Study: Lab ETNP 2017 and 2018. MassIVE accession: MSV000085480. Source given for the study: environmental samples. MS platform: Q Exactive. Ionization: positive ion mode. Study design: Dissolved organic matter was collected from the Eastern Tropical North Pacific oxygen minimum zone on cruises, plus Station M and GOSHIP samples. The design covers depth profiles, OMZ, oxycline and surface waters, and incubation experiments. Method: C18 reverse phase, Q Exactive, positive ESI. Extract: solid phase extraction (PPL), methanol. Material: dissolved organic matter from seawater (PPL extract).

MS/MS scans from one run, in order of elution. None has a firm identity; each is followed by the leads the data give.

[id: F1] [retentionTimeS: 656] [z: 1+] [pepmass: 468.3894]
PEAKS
89.0598   1.000
133.0861   0.577
451.3638   0.202 (C24H51O7+ (NH3 lost))
85.1012   0.148 (C6H13+)
177.1122   0.144
283.1748   0.143 (C12H27O7+)
257.2483   0.088 (C16H33O2+)
97.1011   0.076 (C7H13+)
83.0857   0.046 (C6H11+)
195.1215   0.042
119.0854   0.037
107.0858   0.037
107.0701   0.036
135.1172   0.036
Annotation: Ion C24H54NO7+, likely [M+NH4]+ of C24H50O7; structure open.
Structure candidates for C24H50O7 [M+NH4]+, most likely first: Hexaethylene glycol monododecyl ether, CCCCCCCCCCCCOCCOCCOCCOCCOCCOCCO 0.38; CCCCCCCCCCC(C)OCCOCCOCCOCCOCCOCCO (in silico) 0.05; something else 0.57

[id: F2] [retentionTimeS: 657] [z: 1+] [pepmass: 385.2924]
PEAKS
385.2922   1.000 (C20H42NaO5+ precursor)
324.3261   0.106
95.0855   0.095 (C7H11+)
81.0702   0.070 (C6H9+)
109.1011   0.057 (C8H13+)
336.2982   0.051
121.1010   0.045 (C9H13+)
123.1169   0.040 (C9H15+)
107.0855   0.031 (C8H11+)
83.0860   0.029 (C6H11+)
105.0699   0.029 (C8H9+)
335.2938   0.029
353.3245   0.028
135.1165   0.027 (C10H15+)
Annotation: Composition C20H42NaO5+; not identified further. This ion alone may not settle the call.

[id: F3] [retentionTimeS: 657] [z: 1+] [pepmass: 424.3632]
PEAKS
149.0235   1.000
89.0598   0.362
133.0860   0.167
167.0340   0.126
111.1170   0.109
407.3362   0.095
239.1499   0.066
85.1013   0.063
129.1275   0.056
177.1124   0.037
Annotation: Composition C22H50NO6+; not identified further.

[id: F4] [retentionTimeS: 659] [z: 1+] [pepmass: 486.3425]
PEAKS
117.0547   1.000 (C5H9O3+)
121.0648   0.149 (C8H9O+)
291.2316   0.113 (C19H31O2+)
85.1013   0.108 (C6H13+)
247.2061   0.094 (C17H27O+)
165.0904   0.086 (C10H13O2+)
161.0812   0.076 (C7H13O4+)
486.3484   0.073 (C26H48NO7+ precursor)
209.1172   0.056 (C12H17O3+)
147.0808   0.053 (C10H11O+)
87.0441   0.043 (C4H7O2+)
135.0806   0.043 (C9H11O+)
89.0598   0.043
343.1761   0.043 (C17H27O7+)
Annotation: Tentatively CCCCCCCCCc1ccc(OCCOCCOCCOCCOCC(=O)OC)cc1 or a related isomer (C26H44O7, [M+NH4]+).

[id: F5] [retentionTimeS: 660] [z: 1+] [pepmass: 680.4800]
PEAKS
495.2665   1.000 (C30H40O4P+)
607.3918   0.565 (C38H56O4P+ (C4H11N lost))
439.2036   0.562 (C26H32O4P+)
551.3286   0.542 (C34H48O4P+)
383.1406   0.283 (C22H24O4P+)
663.4550   0.238 (C42H64O4P+ (NH3 lost))
327.0779   0.140 (C18H16O4P+)
227.1753   0.059
86.0967   0.034
228.1787   0.034
199.1809   0.029
340.2589   0.026
454.3486   0.024
503.3073   0.020
Annotation: [M+NH4]+ of C42H63O4P, probably Tris(2,4-di-tert-butylphenyl)phosphate, CC(C)(C)c1ccc(OP(=O)(Oc2ccc(C(C)(C)C)cc2C(C)(C)C)Oc2ccc(C(C)(C)C)cc2C(C)(C)C)c(C(C)(C)C)c1.
Structure candidates for C42H63O4P [M+NH4]+, most likely first: Tris(2,4-di-tert-butylphenyl)phosphate, CC(C)(C)c1ccc(OP(=O)(Oc2ccc(C(C)(C)C)cc2C(C)(C)C)Oc2ccc(C(C)(C)C)cc2C(C)(C)C)c(C(C)(C)C)c1 0.83; something else 0.17

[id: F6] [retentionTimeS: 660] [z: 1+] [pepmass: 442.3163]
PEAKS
117.0547   1.000 (C5H9O3+)
165.0911   0.144 (C10H13O2+)
299.1492   0.136 (C15H23O6+)
121.0649   0.130 (C8H9O+)
375.2894   0.096
85.1013   0.094 (C6H13+)
291.2327   0.076 (C19H31O2+)
87.0442   0.071 (C4H7O2+)
247.2067   0.065 (C17H27O+)
135.0808   0.039
221.1171   0.035
317.1601   0.035
161.0815   0.034
95.0857   0.032
Annotation: Tentatively CCCCCCCCCc1ccc(OCCOCCOCCOCC(=O)OC)cc1 or a related isomer (C24H40O6, [M+NH4]+). Likely class: Phenol ethers.
Structure candidates for C24H40O6 [M+NH4]+, most likely first: CCCCCCCCCc1ccc(OCCOCCOCCOCC(=O)OC)cc1 0.43; CCCCCCC(C)(C)c1ccc(OCCOCCOCCOCC(=O)OC)cc1 (in silico) 0.04; something else 0.53

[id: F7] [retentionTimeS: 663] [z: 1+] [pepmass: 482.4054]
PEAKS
89.0598   1.000
133.0860   0.649
283.1754   0.529 (C12H27O7+)
177.1123   0.185
85.0761   0.083
195.1230   0.046 (C8H19O5+)
239.1492   0.045 (C10H23O6+)
85.1013   0.039
107.0704   0.035
87.0441   0.023
130.0867   0.021
Annotation: Ion C25H56NO7+, likely [M+NH4]+ of C25H52O7; structure open. Likely class: Organooxygen compounds.
Structure candidates for C25H52O7 [M+NH4]+, most likely first: CCCCCCCCCCCCCOCCOCCOCCOCCOCCOCCO 0.27; CCCCCCCCCCCC(C)OCCOCCOCCOCCOCCOCCO (in silico) 0.08; something else 0.65

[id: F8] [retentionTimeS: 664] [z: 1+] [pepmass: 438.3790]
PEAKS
89.0598   1.000
133.0860   0.701
239.1491   0.665 (C10H23O6+)
177.1122   0.103
195.1227   0.057 (C8H19O5+)
85.1013   0.057 (C6H13+)
151.0965   0.056 (C6H15O4+)
107.0703   0.032
421.3513   0.024
Annotation: Ion C23H52NO6+, likely [M+NH4]+ of C23H48O6; structure open. Likely class: Organooxygen compounds.
Structure candidates for C23H48O6 [M+NH4]+, most likely first: 2-[2-[2-[2-(2-tridecoxyethoxy)ethoxy]ethoxy]ethoxy]ethanol, CCCCCCCCCCCCCOCCOCCOCCOCCOCCO 0.20; CCCCCCCCCCCC(C)OCCOCCOCCOCCOCCO (in silico) 0.11; something else 0.69

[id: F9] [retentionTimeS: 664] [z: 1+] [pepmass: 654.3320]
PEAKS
581.2436   1.000 (C29H43O8P2+ (C4H11N lost))
637.3060   0.762 (C33H51O8P2+ (NH3 lost))
525.1810   0.400 (C25H35O8P2+)
337.0240   0.360 (C11H15O8P2+)
393.0865   0.185 (C15H23O8P2+)
147.1168   0.125 (C11H15+)
469.1160   0.107
83.0494   0.055 (C5H7O+)
295.1082   0.051 (C8H25O7P2+)
239.0463   0.038
119.0856   0.027
587.0736   0.026
461.4229   0.025
283.2666   0.025
Annotation: Tentatively CC(C)(C)c1ccc(OP2(=O)OCC3(CO2)COP(=O)(Oc2ccc(C(C)(C)C)cc2C(C)(C)C)OC3)c(C(C)(C)C)c1 (C33H50O8P2, [M+NH4]+).
Structure candidates for C33H50O8P2 [M+NH4]+, most likely first: CC(C)(C)c1ccc(OP2(=O)OCC3(CO2)COP(=O)(Oc2ccc(C(C)(C)C)cc2C(C)(C)C)OC3)c(C(C)(C)C)c1 0.66; something else 0.34

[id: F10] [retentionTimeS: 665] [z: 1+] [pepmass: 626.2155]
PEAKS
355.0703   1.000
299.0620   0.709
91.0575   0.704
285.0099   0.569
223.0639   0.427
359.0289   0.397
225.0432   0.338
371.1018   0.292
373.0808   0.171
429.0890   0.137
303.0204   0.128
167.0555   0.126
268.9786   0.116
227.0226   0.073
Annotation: Reads as siloxane background ion.

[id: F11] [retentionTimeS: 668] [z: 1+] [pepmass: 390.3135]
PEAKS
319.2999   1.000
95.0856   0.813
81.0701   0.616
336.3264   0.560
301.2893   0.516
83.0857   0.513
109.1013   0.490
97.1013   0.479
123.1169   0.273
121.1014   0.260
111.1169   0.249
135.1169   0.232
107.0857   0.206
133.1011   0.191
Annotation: Low-mass fragments fit 135.1169 C10H15+, 133.1011 C10H13+, 123.1169 C9H15+, 121.1014 C9H13+, 111.1169 C8H15+, 109.1013 C8H13+, 107.0857 C8H11+, 97.1013 C7H13+, 95.0856 C7H11+, 83.0857 C6H11+, 81.0701 C6H9+. Formula: undetermined. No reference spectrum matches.

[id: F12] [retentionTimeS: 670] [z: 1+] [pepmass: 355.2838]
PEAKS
355.2829   1.000 (C21H39O4+ precursor)
91.0577   0.537
305.2479   0.503 (C20H33O2+ (CH6O2 lost))
285.0102   0.426
341.2692   0.328 (C20H37O4+ (CH2 lost))
121.1012   0.241 (C9H13+)
95.0855   0.224 (C7H11+)
81.0701   0.211 (C6H9+)
135.1171   0.188 (C10H15+)
109.1014   0.151 (C8H13+)
268.9792   0.144
97.1015   0.144 (C7H13+)
303.0198   0.142
107.0857   0.139 (C8H11+)
Annotation: Ion C21H39O4+, likely [M+H]+ of C21H38O4; structure open.

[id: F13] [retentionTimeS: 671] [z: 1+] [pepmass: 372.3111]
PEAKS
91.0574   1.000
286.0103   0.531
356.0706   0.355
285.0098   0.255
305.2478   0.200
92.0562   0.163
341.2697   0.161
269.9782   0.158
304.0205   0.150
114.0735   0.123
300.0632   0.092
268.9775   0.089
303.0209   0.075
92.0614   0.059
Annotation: Ion C21H42NO4+, likely [M+NH4]+ of C21H38O4; structure open. Some main peaks are unassigned, so the spectrum may be mixed.

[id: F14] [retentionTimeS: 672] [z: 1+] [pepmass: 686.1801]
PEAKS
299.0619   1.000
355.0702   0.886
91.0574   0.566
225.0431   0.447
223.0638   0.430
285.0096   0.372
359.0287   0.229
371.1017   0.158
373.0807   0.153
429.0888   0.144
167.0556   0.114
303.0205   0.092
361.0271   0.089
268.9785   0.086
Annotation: Reads as siloxane background ion.

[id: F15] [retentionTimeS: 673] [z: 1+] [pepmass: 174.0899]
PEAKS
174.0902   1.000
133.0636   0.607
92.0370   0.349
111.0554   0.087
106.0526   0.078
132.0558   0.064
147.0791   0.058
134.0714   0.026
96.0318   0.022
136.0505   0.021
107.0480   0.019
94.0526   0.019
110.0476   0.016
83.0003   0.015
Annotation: Low-mass fragments fit 132.0558 C7H6N3+. Formula: undetermined. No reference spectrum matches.

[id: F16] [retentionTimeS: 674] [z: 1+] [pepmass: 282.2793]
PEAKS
282.2794   1.000 (C18H36NO+ precursor)
97.1013   0.541 (C7H13+)
83.0857   0.513 (C6H11+)
247.2423   0.380 (C18H31+ (H2O + NH3 lost))
95.0856   0.351 (C7H11+)
265.2528   0.336 (C18H33O+ (NH3 lost))
135.1170   0.309 (C10H15+)
81.0701   0.297 (C6H9+)
111.1169   0.268 (C8H15+)
109.1013   0.244 (C8H13+)
121.1013   0.235 (C9H13+)
149.1327   0.221 (C11H17+)
114.0915   0.208 (C6H12NO+)
111.0806   0.192 (C7H11O+)
Annotation: Tentatively the lipid FA 18:1 amide (C18H35NO, [M+H]+).

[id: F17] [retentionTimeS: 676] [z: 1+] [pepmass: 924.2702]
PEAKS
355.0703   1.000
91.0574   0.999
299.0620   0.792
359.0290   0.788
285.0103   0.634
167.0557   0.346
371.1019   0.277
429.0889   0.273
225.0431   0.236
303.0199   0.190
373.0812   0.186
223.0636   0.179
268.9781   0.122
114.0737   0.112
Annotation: Reads as siloxane background ion.

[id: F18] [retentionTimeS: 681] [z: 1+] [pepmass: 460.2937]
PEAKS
89.0598   1.000 (C4H9O2+)
363.3107   0.931 (C20H43O5+ (H3NO3S lost))
133.0860   0.428 (C6H13O3+)
195.1231   0.380 (C8H19O5+)
85.1013   0.197 (C6H13+)
404.2061   0.168
177.1123   0.080 (C8H17O4+)
151.0966   0.061 (C6H15O4+)
348.1449   0.060
291.0776   0.060
292.0816   0.053
107.0704   0.049 (C4H11O3+)
257.2473   0.048 (C16H33O2+)
119.0856   0.041 (C9H11+)
Annotation: [M+NH4]+ of C20H42O8S; probably CCCCCCCCCCCCOCCOCCOCCOCCOS(=O)(=O)O or a near isomer.
Structure candidates for C20H42O8S [M+NH4]+, most likely first: CCCCCCCCCCCCOCCOCCOCCOCCOS(=O)(=O)O 0.75; something else 0.25

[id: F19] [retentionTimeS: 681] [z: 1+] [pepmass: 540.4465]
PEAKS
89.0598   1.000
133.0860   0.561
85.1014   0.228 (C6H13+)
177.1123   0.170
523.4226   0.127
327.1999   0.110
285.2790   0.099 (C18H37O2+)
97.1013   0.093 (C7H13+)
221.1371   0.056
107.0702   0.052 (C4H11O3+)
109.1016   0.051 (C8H13+)
83.0858   0.049 (C6H11+)
102.9047   0.048
228.7892   0.044
Annotation: Tentatively CCCCCCCCCCCCCCOCCOCCOCCOCCOCCOCCOCCO or a related isomer (C28H58O8, [M+NH4]+).
Structure candidates for C28H58O8 [M+NH4]+, most likely first: CCCCCCCCCCCCCCOCCOCCOCCOCCOCCOCCOCCO 0.51; something else 0.49

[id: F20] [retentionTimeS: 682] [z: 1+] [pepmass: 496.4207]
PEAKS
89.0598   1.000
133.0860   0.542
85.1013   0.176 (C6H13+)
177.1123   0.169
479.3936   0.156 (C26H55O7+ (NH3 lost))
283.1749   0.148 (C12H27O7+)
285.2796   0.061
83.0858   0.045 (C6H11+)
97.1015   0.042 (C7H13+)
228.1965   0.042 (C13H26NO2+)
329.3047   0.037
95.0855   0.036
195.1216   0.034
107.0704   0.030
Annotation: Tentatively 3,6,9,12,15,18-Hexaoxadotriacontan-1-ol, CCCCCCCCCCCCCCOCCOCCOCCOCCOCCOCCO or a related isomer (C26H54O7, [M+NH4]+). Likely class: Organooxygen compounds.
Structure candidates for C26H54O7 [M+NH4]+, most likely first: 3,6,9,12,15,18-Hexaoxadotriacontan-1-ol, CCCCCCCCCCCCCCOCCOCCOCCOCCOCCOCCO 0.59; something else 0.41

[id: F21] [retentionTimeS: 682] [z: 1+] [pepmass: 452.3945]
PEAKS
89.0598   1.000
133.0860   0.562
435.3683   0.231 (C24H51O6+ (NH3 lost))
239.1491   0.194 (C10H23O6+)
85.1013   0.153 (C6H13+)
140.0376   0.113
177.1122   0.100
151.0965   0.049 (C6H15O4+)
97.1012   0.043 (C7H13+)
285.2788   0.041
107.0704   0.036
195.1224   0.031
83.0858   0.029
111.1167   0.027
Annotation: Tentatively CCCCCCCCCCCCCCOCCOCCOCCOCCOCCO or a related isomer (C24H50O6, [M+NH4]+). Likely class: Organooxygen compounds.
Structure candidates for C24H50O6 [M+NH4]+, most likely first: CCCCCCCCCCCCCCOCCOCCOCCOCCOCCO 0.54; something else 0.46

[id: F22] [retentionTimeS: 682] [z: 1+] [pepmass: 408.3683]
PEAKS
89.0598   1.000
133.0860   0.417
195.1228   0.344 (C8H19O5+)
391.3421   0.311 (C22H47O5+ (NH3 lost))
85.1013   0.177 (C6H13+)
177.1122   0.085
107.0703   0.073 (C4H11O3+)
151.0966   0.064 (C6H15O4+)
97.1013   0.035
83.0857   0.028
111.1171   0.021
285.2797   0.020
Annotation: Tentatively 2-[2-[2-(2-tetradecoxyethoxy)ethoxy]ethoxy]ethanol, CCCCCCCCCCCCCCOCCOCCOCCOCCO or a related isomer (C22H46O5, [M+NH4]+).
Structure candidates for C22H46O5 [M+NH4]+, most likely first: 2-[2-[2-(2-tetradecoxyethoxy)ethoxy]ethoxy]ethanol, CCCCCCCCCCCCCCOCCOCCOCCOCCO 0.69; something else 0.31

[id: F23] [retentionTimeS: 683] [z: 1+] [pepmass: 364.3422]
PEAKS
89.0598   1.000
151.0966   0.605 (C6H15O4+)
133.0860   0.254
85.1013   0.166 (C6H13+)
347.3160   0.155 (C20H43O4+ (NH3 lost))
107.0703   0.057 (C4H11O3+)
83.0857   0.026
97.1014   0.026
Annotation: Tentatively 2-[2-(2-tetradecoxyethoxy)ethoxy]ethanol, CCCCCCCCCCCCCCOCCOCCOCCO or a related isomer (C20H42O4, [M+NH4]+). Likely class: Organooxygen compounds.
Structure candidates for C20H42O4 [M+NH4]+, most likely first: 2-[2-(2-tetradecoxyethoxy)ethoxy]ethanol, CCCCCCCCCCCCCCOCCOCCOCCO 0.61; something else 0.39

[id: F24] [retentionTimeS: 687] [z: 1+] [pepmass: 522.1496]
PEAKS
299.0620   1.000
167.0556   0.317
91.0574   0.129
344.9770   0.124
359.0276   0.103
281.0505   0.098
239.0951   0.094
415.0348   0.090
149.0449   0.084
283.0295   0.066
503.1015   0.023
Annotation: Reads as siloxane background ion.

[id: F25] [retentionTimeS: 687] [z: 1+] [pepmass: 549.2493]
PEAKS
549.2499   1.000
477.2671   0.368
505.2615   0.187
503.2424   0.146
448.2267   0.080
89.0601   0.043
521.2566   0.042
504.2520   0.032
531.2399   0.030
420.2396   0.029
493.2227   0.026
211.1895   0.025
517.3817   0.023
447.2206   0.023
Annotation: Composition C33H33N4O4+; not identified further.

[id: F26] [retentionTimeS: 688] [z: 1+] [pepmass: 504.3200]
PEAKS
407.3372   1.000 (C22H47O6+ (H3NO3S lost))
89.0598   0.896 (C4H9O2+)
133.0860   0.599 (C6H13O3+)
239.1491   0.301 (C10H23O6+)
85.1013   0.185 (C6H13+)
177.1125   0.108 (C8H17O4+)
257.2479   0.091 (C16H33O2+)
97.1014   0.070 (C7H13+)
301.2740   0.058 (C18H37O3+)
417.1399   0.056
469.3539   0.056
435.1548   0.055
83.0857   0.048 (C6H11+)
151.0964   0.046 (C6H15O4+)
Annotation: [M+NH4]+ of C22H46O9S; probably C12-alkyl-5-ethoxy-sulfate, CCCCCCCCCCCCOCCOCCOCCOCCOCCOS(=O)(=O)O or a near isomer.
Structure candidates for C22H46O9S [M+NH4]+, most likely first: C12-alkyl-5-ethoxy-sulfate, CCCCCCCCCCCCOCCOCCOCCOCCOCCOS(=O)(=O)O 0.73; something else 0.27

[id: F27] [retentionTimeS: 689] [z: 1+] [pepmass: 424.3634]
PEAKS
89.0598   1.000
133.0861   0.506
407.3361   0.234 (C22H47O6+ (NH3 lost))
85.1014   0.157 (C6H13+)
239.1495   0.144 (C10H23O6+)
177.1122   0.090
95.0858   0.069 (C7H11+)
109.1011   0.064 (C8H13+)
83.0861   0.053 (C6H11+)
286.3426   0.052
97.0651   0.048 (C6H9O+)
Annotation: [M+NH4]+ of C22H46O6; probably Laureth-5, CCCCCCCCCCCCOCCOCCOCCOCCOCCO or a near isomer. Likely class: Organooxygen compounds.
Structure candidates for C22H46O6 [M+NH4]+, most likely first: Laureth-5, CCCCCCCCCCCCOCCOCCOCCOCCOCCO 0.80; something else 0.20

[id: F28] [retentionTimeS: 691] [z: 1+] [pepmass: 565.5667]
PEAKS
282.2794   1.000 (C18H36NO+)
310.3106   0.997 (C20H40NO+)
281.2950   0.311 (C18H37N2+)
309.3265   0.258 (C20H41N2+)
299.3061   0.200 (C18H39N2O+)
327.3372   0.196 (C20H43N2O+)
565.5661   0.102 (C36H73N2O2+ precursor)
547.2678   0.023
Annotation: [M+H]+ of C36H72N2O2; probably N-[2-(hexadecanoylamino)ethyl]octadecanamide, CCCCCCCCCCCCCCCCCC(=O)NCCNC(=O)CCCCCCCCCCCCCCC or a near isomer.
Structure candidates for C36H72N2O2 [M+H]+, most likely first: N-[2-(hexadecanoylamino)ethyl]octadecanamide, CCCCCCCCCCCCCCCCCC(=O)NCCNC(=O)CCCCCCCCCCCCCCC 0.73; something else 0.27

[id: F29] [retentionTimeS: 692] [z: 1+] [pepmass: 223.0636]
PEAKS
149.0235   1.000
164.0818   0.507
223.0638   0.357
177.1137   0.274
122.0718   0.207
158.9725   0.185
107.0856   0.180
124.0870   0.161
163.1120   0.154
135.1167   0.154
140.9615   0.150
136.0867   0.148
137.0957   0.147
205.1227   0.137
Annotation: Low-mass fragments fit 136.0867 C7H10N3+, 124.0870 C6H10N3+, 122.0718 C6H8N3+, 107.0856 C8H11+. Formula: undetermined. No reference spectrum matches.
